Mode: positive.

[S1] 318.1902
mz 95.0849 h 44 ion C7H11+; mz 97.0643 h 456 ion C6H9O+; mz 99.0436 h 1000 ion C5H7O2+; mz 101.0593 h 113 ion C5H9O2+; mz 109.0650 h 51 ion C7H9O+; mz 109.1008 h 37; mz 111.0439 h 40 ion C6H7O2+; mz 111.0805 h 38; mz 113.0593 h 118 ion C6H9O2+; mz 115.0750 h 371 ion C6H11O2+; mz 123.0803 h 63 ion C8H11O+; mz 125.0601 h 48 ion C7H9O2+; mz 127.0752 h 37; mz 137.0962 h 60 ion C9H13O+; mz 141.0908 h 91 ion C8H13O2+; mz 142.0988 h 35; mz 143.0700 h 33; mz 145.0493 h 65 ion C6H9O4+; mz 157.0856 h 366 ion C8H13O3+; mz 165.0905 h 26; mz 169.0859 h 58 ion C9H13O3+; mz 179.1061 h 20; mz 203.0908 h 30; mz 229.1419 h 25; mz 257.9956 h 25; mz 276.0052 h 30; mz 300.1968 h 21; mz 318.1859 h 45
Annotation?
C15H28NO6+; most likely C15H24O6 as [M+NH4]+. No structure assigned. Confidence 0.87. Observed at 10.6 min.
Chance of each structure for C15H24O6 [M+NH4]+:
- CC=COC1C(C2COC(C)(C)O2)OC2OC(C)(C)OC21 (0.11)
- something else (0.89)

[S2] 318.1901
mz 95.0853 h 61 ion C7H11+; mz 97.0644 h 444 ion C6H9O+; mz 99.0436 h 1000 ion C5H7O2+; mz 99.0796 h 20; mz 101.0592 h 150 ion C5H9O2+; mz 107.0852 h 20; mz 109.0640 h 62 ion C7H9O+; mz 109.1011 h 36; mz 111.0438 h 52 ion C6H7O2+; mz 111.0804 h 40 ion C7H11O+; mz 113.0593 h 122 ion C6H9O2+; mz 115.0750 h 378 ion C6H11O2+; mz 121.1003 h 32; mz 123.0801 h 95 ion C8H11O+; mz 125.0595 h 49 ion C7H9O2+; mz 125.0956 h 23; mz 127.0758 h 42 ion C7H11O2+; mz 137.0959 h 55 ion C9H13O+; mz 139.0764 h 25; mz 141.0914 h 67 ion C8H13O2+; mz 142.0975 h 38; mz 145.0488 h 46 ion C6H9O4+; mz 157.0855 h 423 ion C8H13O3+; mz 165.0913 h 43 ion C10H13O2+; mz 169.0851 h 59 ion C9H13O3+; mz 203.0902 h 34; mz 276.0059 h 20; mz 283.1136 h 20; mz 300.1923 h 25; mz 301.1643 h 22; mz 318.1887 h 56 ion precursor
Best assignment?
C15H28NO6+; most likely C15H24O6 as [M+NH4]+. No structure assigned. Confidence 0.88. Observed at 10.4 min.
Chance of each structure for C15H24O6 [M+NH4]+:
- CC=COC1C(C2COC(C)(C)O2)OC2OC(C)(C)OC21 (0.11)
- something else (0.89)

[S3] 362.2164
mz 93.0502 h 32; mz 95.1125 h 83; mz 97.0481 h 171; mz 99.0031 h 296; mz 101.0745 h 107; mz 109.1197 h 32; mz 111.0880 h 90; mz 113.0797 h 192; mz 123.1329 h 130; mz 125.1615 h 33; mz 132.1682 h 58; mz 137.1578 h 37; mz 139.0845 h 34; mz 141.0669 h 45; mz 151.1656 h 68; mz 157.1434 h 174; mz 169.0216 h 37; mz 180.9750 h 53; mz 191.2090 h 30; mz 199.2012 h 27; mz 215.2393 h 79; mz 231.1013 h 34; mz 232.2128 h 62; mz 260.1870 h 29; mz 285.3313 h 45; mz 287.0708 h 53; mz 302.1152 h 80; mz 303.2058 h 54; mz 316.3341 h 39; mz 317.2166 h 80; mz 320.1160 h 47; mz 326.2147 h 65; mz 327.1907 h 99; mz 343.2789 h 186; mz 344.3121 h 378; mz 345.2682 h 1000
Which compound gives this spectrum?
Best ion formula, uncertain: C17H32NO7+. This scan alone may not settle the call. Observed at 10.4 min.

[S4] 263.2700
mz 104.9920 h 127; mz 109.1007 h 29; mz 123.0801 h 32; mz 123.1166 h 25; mz 132.1380 h 1000 ion C7H18NO+; mz 137.0957 h 37; mz 146.1535 h 23; mz 203.1065 h 32; mz 205.0846 h 26; mz 205.1215 h 22; mz 217.1215 h 20; mz 217.1587 h 36; mz 227.1424 h 30; mz 245.1167 h 44; mz 245.1527 h 71; mz 245.1898 h 25; mz 245.2259 h 34
What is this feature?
Best ion formula, uncertain: C14H35N2O2+. Confidence 0.74. Observed at 10.5 min.

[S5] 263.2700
mz 104.9919 h 136; mz 123.0802 h 36; mz 123.1162 h 20; mz 132.1380 h 1000 ion C7H18NO+; mz 137.0959 h 25; mz 146.1540 h 22; mz 203.1059 h 32; mz 205.0845 h 23; mz 205.1217 h 20; mz 217.1219 h 26; mz 217.1585 h 31; mz 245.1163 h 37; mz 245.1530 h 81; mz 245.1897 h 32; mz 245.2258 h 35
What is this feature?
Best ion formula, uncertain: C14H35N2O2+. Confidence 0.74. Observed at 10.6 min.

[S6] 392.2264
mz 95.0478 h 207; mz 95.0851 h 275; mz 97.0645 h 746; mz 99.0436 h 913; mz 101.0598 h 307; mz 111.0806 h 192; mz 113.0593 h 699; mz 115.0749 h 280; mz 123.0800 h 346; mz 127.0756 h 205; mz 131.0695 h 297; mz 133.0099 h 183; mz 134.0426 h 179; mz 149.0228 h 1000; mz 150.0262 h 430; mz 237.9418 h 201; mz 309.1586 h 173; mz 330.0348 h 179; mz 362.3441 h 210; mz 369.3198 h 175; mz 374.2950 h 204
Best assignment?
Small ions: 131.0695 C6H11O3+, 123.0800 C8H11O+, 115.0749 C6H11O2+, 113.0593 C6H9O2+, 111.0806 C7H11O+, 101.0598 C5H9O2+, 99.0436 C5H7O2+, 97.0645 C6H9O+, 95.0851 C7H11+. Observed at 10.3 min.

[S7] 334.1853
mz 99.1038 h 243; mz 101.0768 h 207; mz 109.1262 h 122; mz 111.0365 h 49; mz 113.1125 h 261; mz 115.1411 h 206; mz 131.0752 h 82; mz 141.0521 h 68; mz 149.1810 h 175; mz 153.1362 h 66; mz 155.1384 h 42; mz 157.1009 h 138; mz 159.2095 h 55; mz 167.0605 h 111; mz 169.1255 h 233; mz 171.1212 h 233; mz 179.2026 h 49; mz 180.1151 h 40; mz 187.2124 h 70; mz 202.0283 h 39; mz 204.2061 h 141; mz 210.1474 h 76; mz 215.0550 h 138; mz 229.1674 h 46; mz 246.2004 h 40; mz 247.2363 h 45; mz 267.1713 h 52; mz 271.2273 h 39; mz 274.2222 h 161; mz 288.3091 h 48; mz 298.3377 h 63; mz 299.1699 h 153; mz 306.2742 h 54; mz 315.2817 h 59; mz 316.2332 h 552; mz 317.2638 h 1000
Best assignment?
The ion is C15H28NO7+. This scan alone may not settle the call. Much of the strong signal is not assigned to this ion. Observed at 10.2 min.

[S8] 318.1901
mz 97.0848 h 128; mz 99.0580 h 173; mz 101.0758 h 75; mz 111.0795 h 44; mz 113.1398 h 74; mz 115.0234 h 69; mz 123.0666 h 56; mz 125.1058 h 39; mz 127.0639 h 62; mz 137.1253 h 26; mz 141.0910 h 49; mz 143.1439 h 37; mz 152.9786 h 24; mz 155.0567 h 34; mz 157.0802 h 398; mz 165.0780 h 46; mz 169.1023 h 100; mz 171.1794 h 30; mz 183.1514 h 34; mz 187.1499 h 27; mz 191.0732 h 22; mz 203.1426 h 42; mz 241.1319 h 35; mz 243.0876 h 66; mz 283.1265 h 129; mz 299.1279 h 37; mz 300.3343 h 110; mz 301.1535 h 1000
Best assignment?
The ion is C15H28NO6+. This scan alone may not settle the call. Observed at 10.4 min.

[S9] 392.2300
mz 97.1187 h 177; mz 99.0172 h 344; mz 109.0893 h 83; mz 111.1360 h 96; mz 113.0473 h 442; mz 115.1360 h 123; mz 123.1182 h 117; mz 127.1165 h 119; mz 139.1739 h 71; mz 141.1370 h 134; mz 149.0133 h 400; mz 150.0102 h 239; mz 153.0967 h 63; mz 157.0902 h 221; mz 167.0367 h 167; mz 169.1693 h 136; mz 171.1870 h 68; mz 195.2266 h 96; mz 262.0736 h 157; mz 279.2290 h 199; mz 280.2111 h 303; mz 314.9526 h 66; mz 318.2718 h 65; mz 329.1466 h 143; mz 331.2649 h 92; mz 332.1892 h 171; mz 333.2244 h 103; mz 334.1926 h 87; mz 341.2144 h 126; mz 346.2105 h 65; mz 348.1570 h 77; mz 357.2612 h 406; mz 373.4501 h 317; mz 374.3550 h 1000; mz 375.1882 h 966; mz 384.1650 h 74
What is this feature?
Small ions: 169.1693 C10H21N2+. Observed at 10.5 min.

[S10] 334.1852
mz 95.0856 h 160 ion C7H11+; mz 97.0643 h 1000 ion C6H9O+; mz 99.0437 h 903 ion C5H7O2+; mz 101.0593 h 826 ion C5H9O2+; mz 107.9930 h 136; mz 109.0641 h 340 ion C7H9O+; mz 111.0803 h 246 ion C7H11O+; mz 113.0594 h 548 ion C6H9O2+; mz 115.0753 h 499 ion C6H11O2+; mz 123.0799 h 297 ion C8H11O+; mz 125.0592 h 182 ion C7H9O2+; mz 127.0744 h 233 ion C7H11O2+; mz 131.0695 h 379 ion C6H11O3+; mz 149.0595 h 205 ion C9H9O2+; mz 169.0859 h 435 ion C9H13O3+; mz 215.1278 h 653 ion C11H19O4+; mz 291.2692 h 143; mz 316.1915 h 264; mz 316.2266 h 145
What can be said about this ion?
Best ion formula, uncertain: C15H28NO7+. This spectrum alone may not be enough to confirm it. Confidence 0.82. Observed at 10.6 min.

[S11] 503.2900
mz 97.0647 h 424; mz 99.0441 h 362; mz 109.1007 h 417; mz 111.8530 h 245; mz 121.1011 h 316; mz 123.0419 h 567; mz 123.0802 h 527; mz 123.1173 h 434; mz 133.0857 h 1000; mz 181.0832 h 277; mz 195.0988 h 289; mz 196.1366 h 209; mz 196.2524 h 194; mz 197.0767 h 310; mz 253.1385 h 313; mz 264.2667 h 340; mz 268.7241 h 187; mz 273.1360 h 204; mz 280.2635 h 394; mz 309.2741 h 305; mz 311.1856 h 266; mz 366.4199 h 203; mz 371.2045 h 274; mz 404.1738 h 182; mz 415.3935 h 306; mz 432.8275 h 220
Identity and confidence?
Small ions: 133.0857 C6H13O3+, 123.0802 C8H11O+, 121.1011 C9H13+, 109.1007 C8H13+, 99.0441 C5H7O2+, 97.0647 C6H9O+. Observed at 10.2 min.

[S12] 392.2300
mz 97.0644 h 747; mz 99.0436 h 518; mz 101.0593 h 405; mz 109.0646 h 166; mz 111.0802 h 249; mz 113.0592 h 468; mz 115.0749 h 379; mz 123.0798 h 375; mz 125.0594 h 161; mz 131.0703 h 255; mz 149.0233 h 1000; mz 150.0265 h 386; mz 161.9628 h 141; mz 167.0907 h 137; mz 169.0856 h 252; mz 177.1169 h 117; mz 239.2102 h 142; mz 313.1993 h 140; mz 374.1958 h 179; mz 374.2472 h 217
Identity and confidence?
Small ions: 169.0856 C9H13O3+, 167.0907 C6H15O5+, 131.0703 C6H11O3+, 125.0594 C7H9O2+, 123.0798 C8H11O+, 115.0749 C6H11O2+, 113.0592 C6H9O2+, 111.0802 C7H11O+, 109.0646 C7H9O+, 101.0593 C5H9O2+, 99.0436 C5H7O2+, 97.0644 C6H9O+. Observed at 10.7 min.

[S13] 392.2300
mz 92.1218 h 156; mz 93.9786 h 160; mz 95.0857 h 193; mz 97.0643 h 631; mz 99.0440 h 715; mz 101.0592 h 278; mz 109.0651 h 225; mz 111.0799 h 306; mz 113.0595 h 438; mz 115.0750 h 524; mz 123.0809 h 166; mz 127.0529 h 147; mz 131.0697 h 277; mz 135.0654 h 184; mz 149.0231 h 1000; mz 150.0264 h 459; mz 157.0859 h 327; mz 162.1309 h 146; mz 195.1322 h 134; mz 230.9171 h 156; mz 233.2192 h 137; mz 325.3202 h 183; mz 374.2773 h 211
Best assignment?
Small ions: 157.0859 C8H13O3+, 131.0697 C6H11O3+, 115.0750 C6H11O2+, 113.0595 C6H9O2+, 111.0799 C7H11O+, 101.0592 C5H9O2+, 99.0440 C5H7O2+, 97.0643 C6H9O+, 95.0857 C7H11+. Observed at 10.5 min.

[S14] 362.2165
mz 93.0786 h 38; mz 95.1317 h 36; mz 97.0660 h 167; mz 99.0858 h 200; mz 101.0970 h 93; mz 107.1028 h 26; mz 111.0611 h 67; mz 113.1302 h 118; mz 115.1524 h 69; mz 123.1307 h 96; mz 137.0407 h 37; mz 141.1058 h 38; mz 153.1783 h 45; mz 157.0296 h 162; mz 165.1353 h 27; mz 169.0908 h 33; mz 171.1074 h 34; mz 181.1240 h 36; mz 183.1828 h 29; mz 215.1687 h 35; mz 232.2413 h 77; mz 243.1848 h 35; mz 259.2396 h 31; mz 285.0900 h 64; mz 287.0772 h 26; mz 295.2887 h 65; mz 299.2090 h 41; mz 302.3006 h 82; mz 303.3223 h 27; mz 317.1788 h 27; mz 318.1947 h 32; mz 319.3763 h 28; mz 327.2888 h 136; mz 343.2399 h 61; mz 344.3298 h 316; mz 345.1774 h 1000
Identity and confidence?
The ion is C17H32NO7+. This scan alone may not settle the call. Observed at 10.6 min.

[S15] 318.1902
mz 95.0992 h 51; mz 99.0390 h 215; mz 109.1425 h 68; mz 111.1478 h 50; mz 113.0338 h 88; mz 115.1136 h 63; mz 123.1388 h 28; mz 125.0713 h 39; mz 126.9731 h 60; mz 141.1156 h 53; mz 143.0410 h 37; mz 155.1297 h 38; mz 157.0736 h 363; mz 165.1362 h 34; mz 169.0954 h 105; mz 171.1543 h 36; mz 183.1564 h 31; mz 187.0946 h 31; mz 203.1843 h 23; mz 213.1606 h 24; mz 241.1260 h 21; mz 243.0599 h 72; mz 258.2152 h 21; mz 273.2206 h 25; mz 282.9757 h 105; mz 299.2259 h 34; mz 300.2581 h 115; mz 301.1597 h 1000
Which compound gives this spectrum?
Best ion formula, uncertain: C15H28NO6+. This scan alone may not settle the call. Observed at 10.6 min.

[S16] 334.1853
mz 97.0644 h 1000 ion C6H9O+; mz 99.0435 h 847 ion C5H7O2+; mz 101.0596 h 762 ion C5H9O2+; mz 109.0646 h 440 ion C7H9O+; mz 113.0596 h 601 ion C6H9O2+; mz 115.0744 h 563 ion C6H11O2+; mz 123.0801 h 304 ion C8H11O+; mz 131.0705 h 452 ion C6H11O3+; mz 132.0279 h 141; mz 169.0858 h 516 ion C9H13O3+; mz 175.0194 h 170; mz 176.0844 h 168; mz 179.1073 h 198; mz 210.8994 h 169; mz 215.1278 h 455 ion C11H19O4+; mz 220.1299 h 160; mz 297.2686 h 154; mz 303.3579 h 173; mz 316.1823 h 327; mz 316.2215 h 189
Identity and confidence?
C15H28NO7+; most likely C15H24O7 as [M+NH4]+. No structure assigned. This scan alone may not settle the call. Confidence 0.75. Observed at 10.2 min.

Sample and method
Acquired on: LTQ Velos ETD
This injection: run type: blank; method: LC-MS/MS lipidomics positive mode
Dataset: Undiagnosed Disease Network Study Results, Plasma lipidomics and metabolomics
